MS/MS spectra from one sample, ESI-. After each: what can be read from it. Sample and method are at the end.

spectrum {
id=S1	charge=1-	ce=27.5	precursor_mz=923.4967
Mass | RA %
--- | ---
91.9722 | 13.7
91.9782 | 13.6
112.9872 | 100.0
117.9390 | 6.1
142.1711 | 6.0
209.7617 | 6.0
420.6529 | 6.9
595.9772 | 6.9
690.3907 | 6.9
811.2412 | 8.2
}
Tentatively the lipid PI 36:5 (C45H77O13P, [M-H+HCOONa]-). Another ion of the same compound would help confirm this. (p = 0.62). RT 7.0 min.

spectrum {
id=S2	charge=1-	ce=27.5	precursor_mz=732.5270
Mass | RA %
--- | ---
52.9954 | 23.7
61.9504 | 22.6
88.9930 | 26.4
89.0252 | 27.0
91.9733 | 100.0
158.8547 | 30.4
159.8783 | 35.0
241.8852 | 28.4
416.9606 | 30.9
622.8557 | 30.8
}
Ion formula C39H74NO11-; adduct and structure open. Another ion of the same compound would help confirm this. Much of the strong signal is not assigned to this ion. RT 7.0 min.

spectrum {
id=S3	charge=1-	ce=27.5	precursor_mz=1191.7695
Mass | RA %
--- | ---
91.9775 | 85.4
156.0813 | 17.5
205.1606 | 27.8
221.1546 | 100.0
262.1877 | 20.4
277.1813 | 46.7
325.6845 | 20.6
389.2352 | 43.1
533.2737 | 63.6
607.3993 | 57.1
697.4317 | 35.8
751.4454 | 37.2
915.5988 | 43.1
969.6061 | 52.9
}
Tentative composition C73H107O13-. (p = 0.57). RT 7.1 min.
Fragment ions: 969.6061 C59H85O11- | 915.5988 C56H83O10- | 751.4454 C44H63O10- | 389.2352 C23H33O5- | 277.1813 C17H25O3- | 221.1546 C14H21O2- | 205.1606 C14H21O-

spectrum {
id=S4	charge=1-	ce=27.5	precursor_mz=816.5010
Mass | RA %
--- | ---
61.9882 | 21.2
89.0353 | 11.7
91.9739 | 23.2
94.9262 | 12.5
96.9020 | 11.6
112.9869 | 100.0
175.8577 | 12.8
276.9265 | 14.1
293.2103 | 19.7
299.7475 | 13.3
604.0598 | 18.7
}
Tentative composition C40H76NNaO12P-. Another ion of the same compound would help confirm this. (p = 0.67). RT 7.2 min.
Fragment ions: 293.2103 C16H30NaO3- | 112.9869 C2H2NaO4-

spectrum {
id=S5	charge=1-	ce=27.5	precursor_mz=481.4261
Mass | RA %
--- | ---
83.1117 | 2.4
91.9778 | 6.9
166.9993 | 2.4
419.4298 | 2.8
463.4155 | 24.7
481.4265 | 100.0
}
Ion formula C30H57O4-; adduct and structure open. Likely class: Fatty Acyls. (p = 0.91). RT 7.4 min.
Fragment ions: 481.4265 precursor | 463.4155 C30H55O3- (H2O lost) | 419.4298 C29H55O- (CH2O3 lost)
Ranked candidates for C30H58O4 [M-H]-: Equisetolic acid, O=C(O)CCCCCCCCCCCCCCCCCCCCCCCCCCCCC(=O)O: 24% | 2-ethyl-2,3-dihexylhexadecanedioic acid, CCCCCCC(CCCCCCCCCCCCC(=O)O)C(CC)(CCCCCC)C(=O)O: 8% | 4-ethyl-2,2-dihexylhexadecanedioic acid, CCCCCCC(CCCCCC)(CC(CC)CCCCCCCCCCCC(=O)O)C(=O)O: 5% | 13,14-Dimethyloctacosanedioic acid, CC(CCCCCCCCCCCCCC(=O)O)C(C)CCCCCCCCCCCC(=O)O: 5% | other: 58%

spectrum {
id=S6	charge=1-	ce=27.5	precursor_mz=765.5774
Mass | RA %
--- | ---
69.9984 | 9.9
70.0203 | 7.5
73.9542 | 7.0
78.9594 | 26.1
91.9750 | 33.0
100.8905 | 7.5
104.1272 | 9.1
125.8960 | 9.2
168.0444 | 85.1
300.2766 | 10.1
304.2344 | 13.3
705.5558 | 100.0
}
Probably SM 34:0;O3, C39H81N2O7P, as [M+HCOO]-. (p = 0.85). RT 7.7 min.
Fragment ions: 705.5558 C38H78N2O7P- (C2H4O2 lost) | 168.0444 C4H11NO4P- | 78.9594 O3P-

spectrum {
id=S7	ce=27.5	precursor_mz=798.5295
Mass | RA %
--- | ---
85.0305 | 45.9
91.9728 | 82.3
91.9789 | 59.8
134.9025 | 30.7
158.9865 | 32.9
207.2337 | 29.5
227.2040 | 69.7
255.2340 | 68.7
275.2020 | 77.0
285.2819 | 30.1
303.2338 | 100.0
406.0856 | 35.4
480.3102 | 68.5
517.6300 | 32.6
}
Probably PC 34:4, C42H76NO8P, as [M+HCOO]-. (p = 0.71). RT 7.8 min.
Fragment ions: 480.3102 C23H47NO7P- | 303.2338 C20H31O2- | 285.2819 C18H37O2- | 275.2020 C18H27O2- | 255.2340 C16H31O2- | 227.2040 C14H27O2- | 158.9865 C5H4O4P- | 85.0305 C4H5O2-

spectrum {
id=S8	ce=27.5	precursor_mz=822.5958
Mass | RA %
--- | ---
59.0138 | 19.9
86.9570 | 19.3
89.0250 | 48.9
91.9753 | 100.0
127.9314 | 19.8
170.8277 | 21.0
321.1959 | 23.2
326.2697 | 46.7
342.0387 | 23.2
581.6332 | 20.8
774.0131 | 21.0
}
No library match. No formula scored well. By mass alone: 89.0250 C3H5O3-, 59.0138 C2H3O2-. Often a marker: 89.0250 (lactate); isomers are possible. RT 7.9 min.

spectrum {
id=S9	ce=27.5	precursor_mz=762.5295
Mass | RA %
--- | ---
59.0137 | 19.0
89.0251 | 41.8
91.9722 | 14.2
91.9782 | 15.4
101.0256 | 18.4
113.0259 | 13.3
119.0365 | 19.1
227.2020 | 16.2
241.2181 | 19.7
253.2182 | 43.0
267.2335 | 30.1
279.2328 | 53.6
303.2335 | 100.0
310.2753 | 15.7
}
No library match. No formula scored well. By mass alone: 113.0259 C5H5O3-, 89.0251 C3H5O3-, 59.0137 C2H3O2-. Often a marker: 89.0251 (lactate); isomers are possible. The spectrum may be mixed. RT 8.0 min.

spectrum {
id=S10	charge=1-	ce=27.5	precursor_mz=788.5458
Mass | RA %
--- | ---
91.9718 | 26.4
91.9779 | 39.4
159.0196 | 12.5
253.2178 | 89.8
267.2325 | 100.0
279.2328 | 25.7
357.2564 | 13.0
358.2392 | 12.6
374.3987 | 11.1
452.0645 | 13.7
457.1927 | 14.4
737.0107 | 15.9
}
Tentative composition C42H79NO10P-. RT 8.1 min.
Fragment ions: 357.2564 C20H38O3P- | 279.2328 C18H31O2- | 267.2325 C17H31O2- | 253.2178 C16H29O2-

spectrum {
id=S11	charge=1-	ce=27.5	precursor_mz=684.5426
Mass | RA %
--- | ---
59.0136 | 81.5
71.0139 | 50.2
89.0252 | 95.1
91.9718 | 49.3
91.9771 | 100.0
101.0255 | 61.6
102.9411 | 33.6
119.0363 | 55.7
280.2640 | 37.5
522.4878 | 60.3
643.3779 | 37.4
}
Ion formula C39H74NO8-; adduct and structure open. Likely class: Sphingolipids. (p = 0.99). RT 8.2 min.
Fragment ions: 522.4878 C33H64NO3- (C6H10O5 lost) | 280.2640 C18H34NO- | 119.0363 C4H7O4- | 101.0255 C4H5O3- | 89.0252 C3H5O3- | 71.0139 C3H3O2- | 59.0136 C2H3O2-

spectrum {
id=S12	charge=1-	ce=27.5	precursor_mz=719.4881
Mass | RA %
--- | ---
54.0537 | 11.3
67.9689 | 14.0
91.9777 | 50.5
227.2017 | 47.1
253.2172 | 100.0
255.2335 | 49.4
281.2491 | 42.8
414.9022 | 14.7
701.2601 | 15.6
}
Tentative composition C38H72O10P-. RT 8.2 min.
Fragment ions: 281.2491 C18H33O2- | 255.2335 C16H31O2- | 253.2172 C16H29O2- | 227.2017 C14H27O2-

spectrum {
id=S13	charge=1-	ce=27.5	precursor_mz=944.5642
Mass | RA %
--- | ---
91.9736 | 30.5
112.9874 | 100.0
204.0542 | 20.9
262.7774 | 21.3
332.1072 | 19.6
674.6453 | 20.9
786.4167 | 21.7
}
Tentative composition C50H84NNaO12P-. Another ion of the same compound would help confirm this. (p = 0.83). RT 8.2 min.

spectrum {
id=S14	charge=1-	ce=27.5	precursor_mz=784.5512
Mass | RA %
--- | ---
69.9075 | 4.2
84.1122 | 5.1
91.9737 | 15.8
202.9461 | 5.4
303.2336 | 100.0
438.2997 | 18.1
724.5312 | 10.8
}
Tentatively the lipid PC O-34:4 (C42H78NO7P, [M+HCOO]-). (p = 0.62). RT 8.2 min.
Fragment ions: 724.5312 C41H75NO7P- (C2H4O2 lost) | 438.2997 C21H45NO6P- | 303.2336 C20H31O2-

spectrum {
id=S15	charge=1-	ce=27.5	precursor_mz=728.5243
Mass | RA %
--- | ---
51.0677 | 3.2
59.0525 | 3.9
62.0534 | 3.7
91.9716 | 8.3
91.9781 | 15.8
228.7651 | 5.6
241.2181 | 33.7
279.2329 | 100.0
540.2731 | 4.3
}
Tentatively the lipid PC 32:2 (C40H76NO8P, [M-H]-). Another ion of the same compound would help confirm this. (p = 0.58). RT 8.3 min.
Fragment ions: 279.2329 C18H31O2- | 241.2181 C15H29O2-

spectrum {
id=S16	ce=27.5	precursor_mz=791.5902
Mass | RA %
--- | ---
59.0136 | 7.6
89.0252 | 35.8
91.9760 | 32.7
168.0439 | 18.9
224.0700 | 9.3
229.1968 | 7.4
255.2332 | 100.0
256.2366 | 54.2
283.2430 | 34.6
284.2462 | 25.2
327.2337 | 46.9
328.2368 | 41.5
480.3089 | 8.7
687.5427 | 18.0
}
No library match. No formula scored well. By mass alone: 89.0252 C3H5O3-, 59.0136 C2H3O2-. Often a marker: 89.0252 (lactate); isomers are possible. The spectrum may be mixed. RT 8.5 min.

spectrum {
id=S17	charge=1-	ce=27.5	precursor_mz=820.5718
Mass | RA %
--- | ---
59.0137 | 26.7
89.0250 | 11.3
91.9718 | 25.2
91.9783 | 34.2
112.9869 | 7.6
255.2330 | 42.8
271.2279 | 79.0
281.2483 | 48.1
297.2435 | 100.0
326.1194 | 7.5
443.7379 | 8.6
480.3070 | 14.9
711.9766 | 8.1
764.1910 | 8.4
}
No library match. No formula scored well. By mass alone: 89.0250 C3H5O3-, 59.0137 C2H3O2-. RT 8.5 min.

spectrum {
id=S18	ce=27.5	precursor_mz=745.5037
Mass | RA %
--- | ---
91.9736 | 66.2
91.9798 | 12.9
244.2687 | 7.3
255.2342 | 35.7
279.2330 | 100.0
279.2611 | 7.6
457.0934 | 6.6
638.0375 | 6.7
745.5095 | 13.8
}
Ion C40H74O10P-, likely [M-H]- of C40H75O10P; structure open. Likely class: Glycerophospholipids. A better scan would help confirm this. (p = 0.88). RT 8.6 min.
Fragment ions: 745.5095 precursor | 279.2330 C18H31O2- | 255.2342 C16H31O2-

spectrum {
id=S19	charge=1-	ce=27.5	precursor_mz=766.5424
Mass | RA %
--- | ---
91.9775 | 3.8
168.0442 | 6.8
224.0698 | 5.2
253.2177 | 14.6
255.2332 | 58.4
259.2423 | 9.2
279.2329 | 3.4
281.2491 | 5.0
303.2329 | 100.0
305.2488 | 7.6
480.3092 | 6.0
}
[M-H]- of C43H78NO8P; a weak lead is CCC=CCC=CCC=CCC=CCCCCCCC(=O)OCC(COP(=O)(O)OCCN(C)C)OC(=O)CCCCCCCCCCCCCCC or something close to it. Likely class: Glycerophospholipids. (p = 0.53). RT 8.7 min.
Fragment ions: 480.3092 C23H47NO7P- | 305.2488 C20H33O2- | 303.2329 C20H31O2- | 281.2491 C18H33O2- | 259.2423 C19H31- | 255.2332 C16H31O2- | 253.2177 C16H29O2- | 224.0698 C7H15NO5P- | 168.0442 C4H11NO4P-
Ranked candidates for C43H78NO8P [M-H]-: CCCCCC=CCC=CCC=CCC=CCCCC(=O)OC(COC(=O)CCCCCCCCCCCCCCC)COP(=O)(O)OCCN(C)C: 17% | CCC=CCC=CCC=CCC=CCCCCCCC(=O)OCC(COP(=O)(O)OCCN(C)C)OC(=O)CCCCCCCCCCCCCCC: 6% | other: 77%

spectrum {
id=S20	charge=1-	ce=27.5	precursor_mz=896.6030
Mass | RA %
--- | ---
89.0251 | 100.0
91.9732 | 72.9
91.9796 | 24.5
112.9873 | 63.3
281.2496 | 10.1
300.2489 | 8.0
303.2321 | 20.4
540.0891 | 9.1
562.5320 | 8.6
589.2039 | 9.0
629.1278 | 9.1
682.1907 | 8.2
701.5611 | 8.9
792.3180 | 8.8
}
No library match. No formula scored well. By mass alone: 89.0251 C3H5O3-. Often a marker: 89.0251 (lactate); isomers are possible. The spectrum may be mixed. RT 8.9 min.

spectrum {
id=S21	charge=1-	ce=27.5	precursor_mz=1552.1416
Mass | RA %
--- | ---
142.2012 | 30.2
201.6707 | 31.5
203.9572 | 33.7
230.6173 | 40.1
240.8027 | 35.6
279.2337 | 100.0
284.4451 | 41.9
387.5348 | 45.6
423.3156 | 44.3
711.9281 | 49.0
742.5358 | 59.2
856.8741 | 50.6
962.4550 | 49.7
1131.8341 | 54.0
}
Tentatively the lipid CL 74:0 (C83H162O17P2, [M+CH3COO]-). Much of the strong signal is not assigned to this ion. RT 9.0 min.

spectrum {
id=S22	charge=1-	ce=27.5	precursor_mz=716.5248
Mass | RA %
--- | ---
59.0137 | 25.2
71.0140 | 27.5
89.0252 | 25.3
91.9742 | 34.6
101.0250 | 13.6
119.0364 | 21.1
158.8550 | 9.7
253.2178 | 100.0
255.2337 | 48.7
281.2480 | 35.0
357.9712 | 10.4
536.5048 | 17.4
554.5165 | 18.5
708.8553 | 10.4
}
Ion C39H75NO8P-, likely [M-H]- of C39H76NO8P; structure open. Likely class: Glycerophospholipids. (p = 0.91). RT 9.1 min.
Fragment ions: 554.5165 C34H68NO4- (C5H7O4P lost) | 536.5048 C34H66NO3- (C5H9O5P lost) | 281.2480 C18H33O2- | 255.2337 C16H31O2- | 253.2178 C16H29O2- | 119.0364 C4H7O4- | 101.0250 C4H5O3- | 89.0252 C3H5O3- | 71.0140 C3H3O2- | 59.0137 C2H3O2-

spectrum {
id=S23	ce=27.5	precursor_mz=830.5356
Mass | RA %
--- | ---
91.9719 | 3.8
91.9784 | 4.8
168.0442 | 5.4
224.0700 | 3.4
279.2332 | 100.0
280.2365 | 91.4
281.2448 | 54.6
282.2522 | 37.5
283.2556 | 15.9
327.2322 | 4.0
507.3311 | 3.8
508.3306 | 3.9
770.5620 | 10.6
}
Tentative composition C47H77NO9P-. Another ion of the same compound would help confirm this. Much of the strong signal is not assigned to this ion. The spectrum may be mixed. RT 9.2 min.

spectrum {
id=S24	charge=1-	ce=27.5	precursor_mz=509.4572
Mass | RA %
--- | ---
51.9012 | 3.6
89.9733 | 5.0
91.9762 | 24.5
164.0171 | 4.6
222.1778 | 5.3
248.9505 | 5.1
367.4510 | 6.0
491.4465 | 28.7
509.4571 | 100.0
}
Tentative composition C32H61O4-. RT 9.2 min.

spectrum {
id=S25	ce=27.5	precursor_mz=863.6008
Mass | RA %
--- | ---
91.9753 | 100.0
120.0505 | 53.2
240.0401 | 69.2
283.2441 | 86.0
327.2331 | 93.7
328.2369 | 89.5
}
Probably PC O-40:7, C48H84NO7P, as [M+HCOO]-. What was isolated is the M+1 isotope of that ion. (p = 0.84). RT 9.7 min.

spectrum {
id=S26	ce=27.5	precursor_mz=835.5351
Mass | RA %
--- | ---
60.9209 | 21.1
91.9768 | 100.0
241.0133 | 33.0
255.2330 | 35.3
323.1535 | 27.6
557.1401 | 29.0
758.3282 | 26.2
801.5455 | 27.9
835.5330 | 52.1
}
Tentative composition C43H80O13P-. Much of the strong signal is not assigned to this ion. RT 9.8 min.

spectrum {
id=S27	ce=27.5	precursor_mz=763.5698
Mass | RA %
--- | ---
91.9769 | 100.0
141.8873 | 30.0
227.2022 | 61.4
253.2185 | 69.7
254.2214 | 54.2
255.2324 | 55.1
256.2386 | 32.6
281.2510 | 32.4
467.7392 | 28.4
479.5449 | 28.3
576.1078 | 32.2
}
Ion formula C41H81NO9P-; adduct and structure open. What was isolated is the M+1 isotope of that ion. RT 10.0 min.

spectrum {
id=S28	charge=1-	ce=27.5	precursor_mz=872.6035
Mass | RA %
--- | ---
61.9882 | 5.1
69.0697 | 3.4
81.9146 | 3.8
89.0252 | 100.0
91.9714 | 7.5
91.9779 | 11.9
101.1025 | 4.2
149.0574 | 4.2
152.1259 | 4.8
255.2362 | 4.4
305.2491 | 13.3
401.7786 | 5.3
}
Tentative composition C47H87NO11P-. Another ion of the same compound would help confirm this. (p = 0.82). RT 10.3 min.
Fragment ions: 305.2491 C20H33O2- | 89.0252 C3H5O3-

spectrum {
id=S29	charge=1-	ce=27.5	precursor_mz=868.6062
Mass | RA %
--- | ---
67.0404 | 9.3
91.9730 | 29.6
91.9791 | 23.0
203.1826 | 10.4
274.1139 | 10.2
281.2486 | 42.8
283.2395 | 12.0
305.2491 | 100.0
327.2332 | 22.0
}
Ion C48H87NO10P-, likely [M+HCOO]- of C47H86NO8P; structure open. (p = 0.72). RT 10.3 min.
Fragment ions: 305.2491 C20H33O2- | 281.2486 C18H33O2- | 203.1826 C15H23-

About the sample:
Source: Mus musculus
MS platform: Thermo Q Exactive Orbitrap
Material: blood plasma
Medium: linoleic acid-enriched diet
Treatment: vehicle
Sample metadata: chromatography: Reversed phase; Thermo Acclaim C30 (150 x 2.1mm,3um); diet: LA; sample source: Plasma
Title: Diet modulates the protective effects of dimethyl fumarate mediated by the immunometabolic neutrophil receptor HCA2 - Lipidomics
